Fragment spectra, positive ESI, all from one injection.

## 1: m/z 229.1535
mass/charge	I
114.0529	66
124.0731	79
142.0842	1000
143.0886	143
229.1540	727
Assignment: Tentatively Tmap, CC(C(=O)N1CCCC1C(=O)[O-])[N+](C)(C)C (C11H21N2O3, [M]+). Retention 22 s.
Candidates, with the chance of each: Tmap, CC(C(=O)N1CCCC1C(=O)[O-])[N+](C)(C)C as [M]+ 69%; C[N+](C)(C)CCC(=O)N1CCCC1C(=O)O as [M]+ (in silico) 3%; other 28%

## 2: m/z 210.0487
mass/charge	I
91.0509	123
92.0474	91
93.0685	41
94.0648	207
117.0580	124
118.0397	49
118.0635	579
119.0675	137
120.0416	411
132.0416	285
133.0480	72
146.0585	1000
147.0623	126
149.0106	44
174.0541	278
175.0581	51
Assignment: Tentative composition C6H9N3NaO4+. This ion alone may not settle the call. Much of the strong signal is not assigned to this ion. Retention 29 s.

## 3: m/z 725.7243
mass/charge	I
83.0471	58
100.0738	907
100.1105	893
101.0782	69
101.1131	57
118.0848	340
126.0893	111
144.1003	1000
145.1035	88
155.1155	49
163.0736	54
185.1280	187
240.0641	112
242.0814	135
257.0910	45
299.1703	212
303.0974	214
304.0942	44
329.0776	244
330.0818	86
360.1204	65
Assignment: Small ions: 118.0848 C5H12NO2+, 100.1105 C6H14N+. Retention 149 s.

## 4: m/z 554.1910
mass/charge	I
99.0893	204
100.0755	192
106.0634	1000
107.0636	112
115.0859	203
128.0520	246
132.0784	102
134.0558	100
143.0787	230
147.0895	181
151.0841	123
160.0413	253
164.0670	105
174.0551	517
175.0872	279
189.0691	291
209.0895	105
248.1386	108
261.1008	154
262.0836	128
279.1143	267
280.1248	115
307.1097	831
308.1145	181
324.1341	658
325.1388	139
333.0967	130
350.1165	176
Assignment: Small ions: 115.0859 C5H11N2O+, 100.0755 C5H10NO+. Retention 161 s.

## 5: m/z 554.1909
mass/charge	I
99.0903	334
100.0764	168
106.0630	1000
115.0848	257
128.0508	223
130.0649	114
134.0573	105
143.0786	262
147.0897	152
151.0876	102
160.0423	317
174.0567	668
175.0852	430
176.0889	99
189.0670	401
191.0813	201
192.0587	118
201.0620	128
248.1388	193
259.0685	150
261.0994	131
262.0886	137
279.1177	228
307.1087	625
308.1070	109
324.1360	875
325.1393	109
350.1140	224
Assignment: Small ions: 130.0649 C9H8N+, 115.0848 C5H11N2O+, 99.0903 C5H11N2+. Retention 163 s.

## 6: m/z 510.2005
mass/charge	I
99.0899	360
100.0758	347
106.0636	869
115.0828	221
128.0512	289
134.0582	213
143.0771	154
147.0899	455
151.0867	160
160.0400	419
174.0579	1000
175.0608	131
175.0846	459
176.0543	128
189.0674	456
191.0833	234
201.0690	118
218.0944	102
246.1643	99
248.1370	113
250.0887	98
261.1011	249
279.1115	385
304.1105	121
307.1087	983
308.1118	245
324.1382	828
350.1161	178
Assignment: Reads as calcium adduct ion (CaC18H38N4O8S+). Retention 173 s.

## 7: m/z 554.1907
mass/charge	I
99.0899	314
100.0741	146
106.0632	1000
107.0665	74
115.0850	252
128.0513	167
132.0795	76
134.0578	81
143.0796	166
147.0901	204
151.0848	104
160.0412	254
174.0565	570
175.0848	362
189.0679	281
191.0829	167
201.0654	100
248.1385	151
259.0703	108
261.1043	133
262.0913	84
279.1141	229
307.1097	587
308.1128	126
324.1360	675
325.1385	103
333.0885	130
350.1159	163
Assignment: Small ions: 147.0901 C9H11N2+, 115.0850 C5H11N2O+, 99.0899 C5H11N2+. Retention 174 s.

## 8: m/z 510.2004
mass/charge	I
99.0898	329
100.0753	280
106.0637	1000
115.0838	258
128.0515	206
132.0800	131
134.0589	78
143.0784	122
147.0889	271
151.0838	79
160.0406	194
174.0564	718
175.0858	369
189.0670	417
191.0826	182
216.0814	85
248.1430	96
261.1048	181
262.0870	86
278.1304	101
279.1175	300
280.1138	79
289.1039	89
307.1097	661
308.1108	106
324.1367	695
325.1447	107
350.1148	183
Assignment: Reads as calcium adduct ion (CaC18H38N4O8S+). Retention 176 s.

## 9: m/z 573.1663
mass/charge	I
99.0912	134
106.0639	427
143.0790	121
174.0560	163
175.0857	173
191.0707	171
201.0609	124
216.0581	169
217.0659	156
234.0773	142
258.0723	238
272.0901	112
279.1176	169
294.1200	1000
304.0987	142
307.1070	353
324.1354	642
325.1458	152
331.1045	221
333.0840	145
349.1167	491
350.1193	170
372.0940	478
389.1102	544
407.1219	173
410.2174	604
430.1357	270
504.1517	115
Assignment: Small ions: 106.0639 C7H8N+, 99.0912 C5H11N2+. Retention 178 s.

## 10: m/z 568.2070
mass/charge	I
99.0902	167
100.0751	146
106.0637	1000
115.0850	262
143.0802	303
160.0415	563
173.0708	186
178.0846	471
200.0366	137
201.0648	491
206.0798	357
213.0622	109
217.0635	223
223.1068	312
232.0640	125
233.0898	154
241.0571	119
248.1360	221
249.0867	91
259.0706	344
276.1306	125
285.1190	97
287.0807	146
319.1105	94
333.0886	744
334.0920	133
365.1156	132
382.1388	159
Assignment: Tentative composition C24H34N5O9S+. Retention 202 s.

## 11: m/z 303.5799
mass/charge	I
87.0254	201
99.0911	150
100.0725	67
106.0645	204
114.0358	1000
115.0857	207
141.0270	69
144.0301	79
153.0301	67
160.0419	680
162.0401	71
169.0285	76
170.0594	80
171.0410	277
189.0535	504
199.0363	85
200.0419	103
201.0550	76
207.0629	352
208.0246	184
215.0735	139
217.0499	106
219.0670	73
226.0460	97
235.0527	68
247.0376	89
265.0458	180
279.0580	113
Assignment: Small ions: 99.0911 C5H11N2+. Retention 205 s.

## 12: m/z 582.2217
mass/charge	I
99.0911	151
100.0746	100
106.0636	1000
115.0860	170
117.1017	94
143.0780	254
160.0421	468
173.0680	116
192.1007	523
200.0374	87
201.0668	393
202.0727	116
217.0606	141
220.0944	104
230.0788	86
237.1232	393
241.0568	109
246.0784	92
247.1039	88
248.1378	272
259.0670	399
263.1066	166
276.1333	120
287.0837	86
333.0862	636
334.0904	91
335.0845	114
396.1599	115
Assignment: Ion C25H36N5O9S+, likely [M+H]+ of C25H35N5O9S; structure open. Retention 222 s.
Candidates for C25H35N5O9S [M+H]+, with the chance of each: CCOC(=O)C(NC(=O)C(NC(=O)NCCN(CC)C(=O)C(=O)O)c1ccccc1)C1NC(C(=O)O)C(C)(C)S1 (in silico) 15%; other 85%

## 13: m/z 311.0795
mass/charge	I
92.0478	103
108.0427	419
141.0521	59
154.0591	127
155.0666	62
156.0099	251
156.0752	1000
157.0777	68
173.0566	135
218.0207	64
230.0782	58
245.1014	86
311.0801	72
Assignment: Likely Sulfadimethoxine, COc1cc(NS(=O)(=O)c2ccc(N)cc2)nc(OC)n1 (C12H14N4O4S, [M+H]+). Class: Benzene and substituted derivatives. Retention 230 s.
Candidates for C12H14N4O4S [M+H]+, with the chance of each: Sulfadimethoxine, COc1cc(NS(=O)(=O)c2ccc(N)cc2)nc(OC)n1 78%; sulphamoprine, COc1cc(OC)nc(NS(=O)(=O)c2ccc(N)cc2)n1 9%; Sulfadoxine, COc1ncnc(NS(=O)(=O)c2ccc(N)cc2)c1OC 5%; other 8%

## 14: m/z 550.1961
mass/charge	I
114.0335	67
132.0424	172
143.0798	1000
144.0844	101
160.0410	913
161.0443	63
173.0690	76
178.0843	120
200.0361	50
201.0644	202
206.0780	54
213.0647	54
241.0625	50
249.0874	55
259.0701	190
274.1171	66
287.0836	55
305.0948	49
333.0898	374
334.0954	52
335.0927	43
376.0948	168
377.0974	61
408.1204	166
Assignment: [M+H]+ of C24H31N5O8S; a weak lead is CCN1CCN(C(=O)NC(C(=O)NC(C(=O)OC)C2NC(C(=O)O)C(C)(C)S2)c2ccccc2)C(=O)C1=O or something close to it. Retention 253 s.
Candidates for C24H31N5O8S [M+H]+, with the chance of each: CCN1CCN(C(=O)NC(C(=O)NC(C(=O)OC)C2NC(C(=O)O)C(C)(C)S2)c2ccccc2)C(=O)C1=O 64%; other 36%

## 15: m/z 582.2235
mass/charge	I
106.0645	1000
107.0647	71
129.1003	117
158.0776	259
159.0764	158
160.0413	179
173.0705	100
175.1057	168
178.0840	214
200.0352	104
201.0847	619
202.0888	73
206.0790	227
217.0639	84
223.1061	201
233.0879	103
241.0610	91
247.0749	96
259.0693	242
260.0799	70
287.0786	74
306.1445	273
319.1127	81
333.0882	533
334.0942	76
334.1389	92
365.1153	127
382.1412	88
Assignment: Tentative composition C25H36N5O9S+. Retention 254 s.

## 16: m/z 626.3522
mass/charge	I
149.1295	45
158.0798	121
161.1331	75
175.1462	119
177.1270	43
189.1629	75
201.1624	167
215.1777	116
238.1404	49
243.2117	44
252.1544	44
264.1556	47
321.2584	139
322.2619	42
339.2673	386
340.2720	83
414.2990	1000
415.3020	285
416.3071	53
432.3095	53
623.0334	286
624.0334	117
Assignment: [M+H]+ of C32H51NO11; a weak lead is Glycochenodeoxycholic acid 3-glucuronide, CC(CCC(=O)NCC(=O)O)C1CCC2C3C(O)CC4CC(OC5OC(C(=O)O)C(O)C(O)C5O)CCC4(C)C3CCC12C or something close to it. Class: Steroids and steroid derivatives. Retention 288 s.
Candidates for C32H51NO11 [M+H]+, with the chance of each: Glycochenodeoxycholic acid 3-glucuronide, CC(CCC(=O)NCC(=O)O)C1CCC2C3C(O)CC4CC(OC5OC(C(=O)O)C(O)C(O)C5O)CCC4(C)C3CCC12C 47%; CC(CCC(=O)NCC(=O)O)C1CCC2C3CCC4CC(OC5OC(C(=O)O)C(O)C(O)C5O)CCC4(C)C3CC(O)C12C (in silico) 5%; other 48%

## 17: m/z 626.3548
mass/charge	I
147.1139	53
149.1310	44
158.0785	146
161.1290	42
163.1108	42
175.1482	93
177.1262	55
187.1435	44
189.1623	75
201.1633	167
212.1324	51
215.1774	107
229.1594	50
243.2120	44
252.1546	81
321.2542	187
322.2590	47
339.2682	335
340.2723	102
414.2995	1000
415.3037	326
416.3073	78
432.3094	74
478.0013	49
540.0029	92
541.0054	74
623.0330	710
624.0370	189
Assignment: Ion C32H52NO11+, likely [M+H]+ of C32H51NO11; structure open. Retention 290 s.

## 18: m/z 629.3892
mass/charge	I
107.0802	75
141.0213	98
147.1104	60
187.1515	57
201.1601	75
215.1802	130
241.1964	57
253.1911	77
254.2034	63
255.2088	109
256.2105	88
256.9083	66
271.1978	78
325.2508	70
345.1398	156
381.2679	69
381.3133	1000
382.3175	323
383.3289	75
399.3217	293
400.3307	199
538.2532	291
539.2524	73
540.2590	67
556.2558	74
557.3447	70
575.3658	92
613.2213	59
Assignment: Ion C33H57O11+, likely [M+H]+ of C33H56O11; structure open. Much of the strong signal is not assigned to this ion. Retention 298 s.

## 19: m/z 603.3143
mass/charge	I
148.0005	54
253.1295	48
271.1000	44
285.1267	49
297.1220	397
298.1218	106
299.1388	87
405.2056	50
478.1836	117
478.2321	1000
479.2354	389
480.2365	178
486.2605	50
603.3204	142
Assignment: Ion C34H43N4O6+, likely [M+H]+ of C34H42N4O6; structure open. A better scan would help confirm this. Retention 300 s.
Candidates for C34H42N4O6 [M+H]+, with the chance of each: C=CC1=C(C)C(Cc2[nH]c(C=C3N=C(CC4NC(=O)C(C)C4=CC)C(C)=C3CCC(=O)O)c(CCC(=O)OC)c2C)NC1=O 15%; other 85%

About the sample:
Sample origin: Homo sapiens
Acquired on: maXis
Study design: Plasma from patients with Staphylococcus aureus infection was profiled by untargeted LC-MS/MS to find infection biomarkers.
Material: plasma
Data set: S aureus infection biomarkers
Keywords: GNPS, Metabolomics, plasma, human
